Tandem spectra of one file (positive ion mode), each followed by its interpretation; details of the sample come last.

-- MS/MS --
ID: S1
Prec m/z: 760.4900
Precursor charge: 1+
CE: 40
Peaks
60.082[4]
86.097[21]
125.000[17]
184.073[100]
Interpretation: Ion formula probably C41H72NNaO8P+. This scan alone may not settle the call. (p = 0.85) The spectrum may be mixed. RT 8.0 min.
Peaks:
  86.097 C5H12N+

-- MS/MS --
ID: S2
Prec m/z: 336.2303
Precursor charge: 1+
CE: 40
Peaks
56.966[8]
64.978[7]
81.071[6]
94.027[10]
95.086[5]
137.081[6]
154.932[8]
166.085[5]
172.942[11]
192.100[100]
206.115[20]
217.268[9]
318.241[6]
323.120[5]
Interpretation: Ion formula probably C18H35KNO2+. This ion alone may not settle the call. Much of the strong signal is not assigned to this ion. The spectrum may be mixed. RT 8.0 min.

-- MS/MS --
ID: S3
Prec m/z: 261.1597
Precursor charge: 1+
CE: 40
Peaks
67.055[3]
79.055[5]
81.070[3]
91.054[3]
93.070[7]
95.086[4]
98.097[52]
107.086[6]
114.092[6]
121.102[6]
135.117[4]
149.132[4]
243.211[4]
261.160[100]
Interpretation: Ion C15H21N2O2+, likely [M+H]+ of C15H20N2O2; structure open. (p = 0.77) The spectrum may be mixed. RT 8.0 min.
Peaks:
  67.055 C5H7+
  79.055 C6H7+
  81.070 C6H9+
  91.054 C7H7+
  93.070 C7H9+
  95.086 C7H11+
  98.097 C6H12N+
  107.086 C8H11+
  114.092 C6H12NO+
  121.102 C9H13+
  135.117 C10H15+
  149.132 C11H17+
  261.160 precursor

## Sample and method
Sample origin: Triticum aestivum
MS platform: Thermo Q Exactive HF-X Orbitrap
Sample metadata: material: grain; strain: Zhengmai 7698; method: positive polarity, C18; extract: 80% methanol; cultivar: ZM7698; chromatography: Reversed phase; Thermo Hypersil GOLD C18 (100 x 2.1mm, 1.9um)
Data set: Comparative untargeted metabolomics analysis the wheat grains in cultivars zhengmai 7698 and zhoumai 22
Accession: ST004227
